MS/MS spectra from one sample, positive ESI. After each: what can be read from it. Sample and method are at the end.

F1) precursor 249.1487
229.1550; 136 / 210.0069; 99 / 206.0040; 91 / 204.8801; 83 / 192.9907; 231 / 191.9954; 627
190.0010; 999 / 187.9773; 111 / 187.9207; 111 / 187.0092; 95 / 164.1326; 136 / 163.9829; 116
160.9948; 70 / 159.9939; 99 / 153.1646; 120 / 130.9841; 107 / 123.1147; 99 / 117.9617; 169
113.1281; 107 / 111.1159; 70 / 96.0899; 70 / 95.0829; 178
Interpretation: Ion formula probably C15H21O3+. This scan alone may not settle the call. Much of the strong signal is not assigned to this ion. Elutes at 10.6 min.

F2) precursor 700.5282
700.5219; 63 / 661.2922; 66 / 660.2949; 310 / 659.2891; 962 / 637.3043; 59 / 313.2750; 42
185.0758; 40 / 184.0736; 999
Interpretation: Ion formula probably C39H75NO7P+. Much of the strong signal is not assigned to this ion. Elutes at 10.2 min.

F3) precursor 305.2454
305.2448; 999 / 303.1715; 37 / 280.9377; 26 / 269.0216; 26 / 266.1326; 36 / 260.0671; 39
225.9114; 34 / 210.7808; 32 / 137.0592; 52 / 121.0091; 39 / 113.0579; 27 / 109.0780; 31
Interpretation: Ion formula probably C20H33O2+. This scan alone may not settle the call. Elutes at 10.5 min.

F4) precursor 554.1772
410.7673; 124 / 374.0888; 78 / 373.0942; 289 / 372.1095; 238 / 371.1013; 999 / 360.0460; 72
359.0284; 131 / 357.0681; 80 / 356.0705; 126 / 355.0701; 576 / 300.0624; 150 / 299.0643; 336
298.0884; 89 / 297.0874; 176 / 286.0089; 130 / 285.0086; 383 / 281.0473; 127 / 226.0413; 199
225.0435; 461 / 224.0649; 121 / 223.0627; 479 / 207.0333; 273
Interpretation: Formula: undetermined. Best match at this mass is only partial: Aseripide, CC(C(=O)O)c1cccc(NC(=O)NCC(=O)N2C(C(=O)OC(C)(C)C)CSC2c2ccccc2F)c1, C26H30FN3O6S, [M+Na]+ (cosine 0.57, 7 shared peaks). Elutes at 10.5 min.

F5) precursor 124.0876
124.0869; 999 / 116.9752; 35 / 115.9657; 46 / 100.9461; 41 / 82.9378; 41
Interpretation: Composition C6H10N3+; not identified further. This scan alone may not settle the call. Elutes at 10.5 min.

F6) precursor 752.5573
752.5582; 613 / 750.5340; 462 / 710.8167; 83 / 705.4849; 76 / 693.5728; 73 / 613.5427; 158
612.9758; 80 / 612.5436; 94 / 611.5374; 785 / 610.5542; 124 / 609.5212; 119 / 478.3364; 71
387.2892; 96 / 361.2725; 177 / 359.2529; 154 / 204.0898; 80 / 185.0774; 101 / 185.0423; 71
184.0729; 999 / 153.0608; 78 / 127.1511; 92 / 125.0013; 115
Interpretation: Ion formula probably C43H79NO7P+. Class: Glycerophospholipids. Estimated probability 0.75. Elutes at 10.4 min.
Peaks:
184.0729: C5H15NO4P+
361.2725: C23H37O3+
387.2892: C25H39O3+
610.5542: C41H72NO2+ (loss of C2H7O5P)
611.5374: C41H71O3+ (loss of C2H8NO4P)
752.5582: C43H79NO7P+ (precursor)

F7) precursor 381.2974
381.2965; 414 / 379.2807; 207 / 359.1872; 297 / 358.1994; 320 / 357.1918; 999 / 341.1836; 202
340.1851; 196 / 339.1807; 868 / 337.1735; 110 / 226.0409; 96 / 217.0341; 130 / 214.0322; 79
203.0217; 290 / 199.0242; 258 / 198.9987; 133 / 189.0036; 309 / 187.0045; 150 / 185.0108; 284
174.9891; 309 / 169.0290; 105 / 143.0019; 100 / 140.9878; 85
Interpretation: Ion formula probably C21H42NaO4+. This scan alone may not settle the call. Much of the strong signal is not assigned to this ion. Elutes at 10.5 min.

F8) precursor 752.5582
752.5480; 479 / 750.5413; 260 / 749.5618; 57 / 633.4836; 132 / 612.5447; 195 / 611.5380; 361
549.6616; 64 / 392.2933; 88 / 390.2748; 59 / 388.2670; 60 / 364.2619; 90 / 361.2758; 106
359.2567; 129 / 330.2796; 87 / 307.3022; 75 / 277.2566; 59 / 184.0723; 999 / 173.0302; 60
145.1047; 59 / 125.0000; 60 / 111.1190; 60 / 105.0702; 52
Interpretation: Ion formula probably C43H79NO7P+. Estimated probability 0.75. Elutes at 10.4 min.
Peaks:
105.0702: C8H9+
125.0000: C2H6O4P+
184.0723: C5H15NO4P+
330.2796: C22H36NO+
359.2567: C23H35O3+
611.5380: C41H71O3+ (loss of C2H8NO4P)
612.5447: C37H75NO3P+ (loss of C6H4O4)

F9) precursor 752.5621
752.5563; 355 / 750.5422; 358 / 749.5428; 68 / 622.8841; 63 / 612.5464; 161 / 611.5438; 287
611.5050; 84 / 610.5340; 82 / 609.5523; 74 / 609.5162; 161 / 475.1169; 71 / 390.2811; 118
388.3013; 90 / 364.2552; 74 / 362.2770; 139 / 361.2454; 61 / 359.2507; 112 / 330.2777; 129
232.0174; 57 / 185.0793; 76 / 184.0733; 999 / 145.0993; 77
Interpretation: Ion formula probably C43H79NO7P+. Estimated probability 0.58. Elutes at 10.2 min.
Peaks:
145.0993: C11H13+
232.0174: C11H7NO3P+
330.2777: C22H36NO+
362.2770: C19H41NO3P+
611.5438: C41H71O3+ (loss of C2H8NO4P)
612.5464: C37H75NO3P+ (loss of C6H4O4)
752.5563: C43H79NO7P+ (precursor)

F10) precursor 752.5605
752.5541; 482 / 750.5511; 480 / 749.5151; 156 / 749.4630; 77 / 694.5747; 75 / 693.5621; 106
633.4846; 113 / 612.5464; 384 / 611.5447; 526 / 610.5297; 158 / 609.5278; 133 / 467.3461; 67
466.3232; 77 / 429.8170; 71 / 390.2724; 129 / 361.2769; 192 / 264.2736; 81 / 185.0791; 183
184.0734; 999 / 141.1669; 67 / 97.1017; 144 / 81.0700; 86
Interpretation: Ion formula probably C43H79NO7P+. Class: Glycerophospholipids. Estimated probability 0.58. Elutes at 10.4 min.
Peaks:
81.0700: C6H9+
97.1017: C7H13+
390.2724: C20H41NO4P+
466.3232: C23H49NO6P+
467.3461: C24H52O6P+
609.5278: C41H69O3+ (loss of C2H10NO4P)
610.5297: C37H73NO3P+ (loss of C6H6O4)
612.5464: C37H75NO3P+ (loss of C6H4O4)
752.5541: C43H79NO7P+ (precursor)

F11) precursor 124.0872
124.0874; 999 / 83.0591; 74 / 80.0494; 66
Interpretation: Composition C6H10N3+; not identified further. This scan alone may not settle the call. Estimated probability 0.98. Elutes at 10.5 min.
Peaks:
80.0494: C5H6N+ (loss of CH4N2)
83.0591: C4H7N2+ (loss of C2H3N)
124.0874: C6H10N3+ (precursor)

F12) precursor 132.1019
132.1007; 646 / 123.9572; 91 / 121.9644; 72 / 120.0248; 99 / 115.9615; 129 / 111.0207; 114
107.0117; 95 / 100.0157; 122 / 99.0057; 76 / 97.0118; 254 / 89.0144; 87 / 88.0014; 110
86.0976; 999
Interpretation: [M+H]+ of C6H13NO2; a weak lead is Leucine, CC(C)CC(N)C(=O)O or something close to it. Class: Carboxylic acids and derivatives. This scan alone may not settle the call. Estimated probability 0.55. Elutes at 10.6 min.
Structure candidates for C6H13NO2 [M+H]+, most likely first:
55% Leucine, CC(C)CC(N)C(=O)O
10% Isoleucine, CCC(C)C(N)C(=O)O
35% something else
Peaks:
86.0976: C5H12N+ (loss of CH2O2)
132.1007: C6H14NO2+ (precursor)

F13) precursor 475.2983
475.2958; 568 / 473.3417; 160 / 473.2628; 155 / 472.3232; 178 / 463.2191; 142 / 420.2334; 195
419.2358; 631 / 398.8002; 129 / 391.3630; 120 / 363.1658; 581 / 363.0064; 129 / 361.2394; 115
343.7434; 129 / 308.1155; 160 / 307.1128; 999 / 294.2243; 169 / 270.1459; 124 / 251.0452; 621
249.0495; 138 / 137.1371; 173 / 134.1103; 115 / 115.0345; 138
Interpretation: Ion formula probably C28H44O4P+. Much of the strong signal is not assigned to this ion. Elutes at 10.2 min.

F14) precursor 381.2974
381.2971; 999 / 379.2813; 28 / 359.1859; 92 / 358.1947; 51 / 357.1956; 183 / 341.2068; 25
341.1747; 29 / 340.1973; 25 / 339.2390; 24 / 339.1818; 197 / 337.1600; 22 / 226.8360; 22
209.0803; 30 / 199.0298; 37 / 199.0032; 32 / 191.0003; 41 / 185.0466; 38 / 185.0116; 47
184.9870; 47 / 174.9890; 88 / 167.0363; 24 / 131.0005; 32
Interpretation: Ion formula probably C21H42NaO4+. This scan alone may not settle the call. Elutes at 10.5 min.

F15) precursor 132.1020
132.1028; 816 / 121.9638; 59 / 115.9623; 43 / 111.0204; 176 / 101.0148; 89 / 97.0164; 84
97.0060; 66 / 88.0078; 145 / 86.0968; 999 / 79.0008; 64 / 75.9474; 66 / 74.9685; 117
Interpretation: [M+H]+ of C6H13NO2; a weak lead is Leucine, CC(C)CC(N)C(=O)O or something close to it. Class: Carboxylic acids and derivatives. This scan alone may not settle the call. Estimated probability 0.54. Elutes at 10.6 min.
Structure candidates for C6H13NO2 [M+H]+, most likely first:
54% Leucine, CC(C)CC(N)C(=O)O
10% Isoleucine, CCC(C)C(N)C(=O)O
36% something else
Peaks:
86.0968: C5H12N+ (loss of CH2O2)
132.1028: C6H14NO2+ (precursor)

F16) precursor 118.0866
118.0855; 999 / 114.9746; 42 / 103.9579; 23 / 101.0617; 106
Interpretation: Ion formula probably C5H12NO2+. Elutes at 10.6 min.

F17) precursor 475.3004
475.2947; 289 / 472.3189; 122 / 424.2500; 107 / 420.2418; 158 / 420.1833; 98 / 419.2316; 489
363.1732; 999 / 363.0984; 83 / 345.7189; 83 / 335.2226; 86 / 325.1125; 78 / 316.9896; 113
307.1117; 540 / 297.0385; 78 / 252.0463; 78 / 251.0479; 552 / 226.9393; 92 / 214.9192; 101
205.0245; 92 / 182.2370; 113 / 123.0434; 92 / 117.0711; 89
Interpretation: Ion formula probably C28H44O4P+. This scan alone may not settle the call. Estimated probability 0.87. Elutes at 10.1 min.
Structure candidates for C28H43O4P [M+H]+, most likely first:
15% CC(C)(C)CC(C)(C)c1ccc(OP(=O)(O)Oc2ccc(C(C)(C)CC(C)(C)C)cc2)cc1
4% bis(2,4-ditert-butylphenyl) hydrogen phosphate, CC(C)(C)c1ccc(OP(=O)(O)Oc2ccc(C(C)(C)C)cc2C(C)(C)C)c(C(C)(C)C)c1
4% bis(4-octylphenyl) hydrogen phosphate, CCCCCCCCc1ccc(OP(=O)(O)Oc2ccc(CCCCCCCC)cc2)cc1
77% something else
Peaks:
117.0711: C9H9+
307.1117: C16H20O4P+ (loss of C12H24)
363.1732: C20H28O4P+ (loss of C8H16)
419.2316: C24H36O4P+ (loss of C4H8)
475.2947: C28H44O4P+ (precursor)

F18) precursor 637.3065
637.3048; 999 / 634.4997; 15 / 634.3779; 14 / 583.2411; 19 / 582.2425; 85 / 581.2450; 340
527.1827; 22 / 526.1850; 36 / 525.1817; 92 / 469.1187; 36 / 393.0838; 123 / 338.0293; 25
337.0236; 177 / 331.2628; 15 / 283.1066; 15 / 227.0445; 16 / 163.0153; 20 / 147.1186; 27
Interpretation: Ion formula probably C33H51O8P2+. Estimated probability 0.58. Elutes at 10.3 min.
Structure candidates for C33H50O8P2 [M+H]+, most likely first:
47% CC(C)(C)c1ccc(OP2(=O)OCC3(CO2)COP(=O)(Oc2ccc(C(C)(C)C)cc2C(C)(C)C)OC3)c(C(C)(C)C)c1
53% something else
Peaks:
163.0153: C5H8O4P+
227.0445: C10H12O4P+
283.1066: C14H20O4P+
331.2628: C22H35O2+
393.0838: C15H23O8P2+
469.1187: C21H27O8P2+ (loss of C12H24)
525.1817: C25H35O8P2+ (loss of C8H16)
581.2450: C29H43O8P2+ (loss of C4H8)
637.3048: C33H51O8P2+ (precursor)

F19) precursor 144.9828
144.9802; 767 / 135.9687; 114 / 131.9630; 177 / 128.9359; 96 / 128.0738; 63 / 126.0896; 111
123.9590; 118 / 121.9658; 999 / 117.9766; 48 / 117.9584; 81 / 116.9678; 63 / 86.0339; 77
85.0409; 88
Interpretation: Reads as inorganic or metal-containing ion. Estimated probability 0.80. Elutes at 10.6 min.

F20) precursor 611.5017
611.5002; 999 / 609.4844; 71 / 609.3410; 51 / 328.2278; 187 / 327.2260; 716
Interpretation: Likely formula C38H68O4 ([M+Na]+, ion C38H68NaO4+). Estimated probability 0.73. Elutes at 10.5 min.
Structure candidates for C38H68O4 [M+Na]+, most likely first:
7% CCC=CCC=CCC=CCCCCCCCC(=O)OC(CCCCCC)CCCCCCCCCCCCC(=O)O
7% CCC=CCC=CCC=CCCCCCCCC(=O)OC(CCCCCCCC)CCCCCCCCCCC(=O)O
7% 5-[(9Z,12Z,15Z)-octadeca-9,12,15-trienoyl]oxyicosanoic acid, CCC=CCC=CCC=CCCCCCCCC(=O)OC(CCCCCCCCCCCCCCC)CCCC(=O)O
5% CCC=CCC=CCC=CCCCCCCCC(=O)OC(CCCCCCCCCC)CCCCCCCCC(=O)O
5% CCC=CCC=CCC=CCCCCCCCC(=O)OC(CCCCCCC)CCCCCCCCCCCC(=O)O
69% something else
Peaks:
327.2260: C20H32NaO2+
611.5002: C38H68NaO4+ (precursor)

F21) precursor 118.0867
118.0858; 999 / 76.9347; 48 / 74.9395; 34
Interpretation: Ion formula probably C5H12NO2+. Elutes at 10.6 min.

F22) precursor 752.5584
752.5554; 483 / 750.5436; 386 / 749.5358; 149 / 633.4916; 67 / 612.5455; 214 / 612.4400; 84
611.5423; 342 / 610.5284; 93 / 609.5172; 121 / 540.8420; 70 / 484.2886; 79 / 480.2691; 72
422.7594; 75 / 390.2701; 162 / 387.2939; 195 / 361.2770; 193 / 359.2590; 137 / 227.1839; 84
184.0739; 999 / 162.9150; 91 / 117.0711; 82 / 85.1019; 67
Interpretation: Ion formula probably C43H79NO7P+. Class: Glycerophospholipids. Estimated probability 0.75. Elutes at 10.4 min.
Peaks:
85.1019: C6H13+
117.0711: C9H9+
359.2590: C23H35O3+
610.5284: C37H73NO3P+ (loss of C6H6O4)
611.5423: C41H71O3+ (loss of C2H8NO4P)
612.4400: C34H63NO6P+ (loss of C9H16O)
612.5455: C37H75NO3P+ (loss of C6H4O4)
633.4916: C42H65O4+ (loss of CH14NO3P)
752.5554: C43H79NO7P+ (precursor)

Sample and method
Organism: Mus musculus
Instrument: maXis
Preparation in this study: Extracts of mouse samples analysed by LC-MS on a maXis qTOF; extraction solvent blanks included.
Genotype: wild type
Model: MUP-uPA
Project: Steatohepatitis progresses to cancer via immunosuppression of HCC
Keywords: HCC, NAFLD, NASH
MassIVE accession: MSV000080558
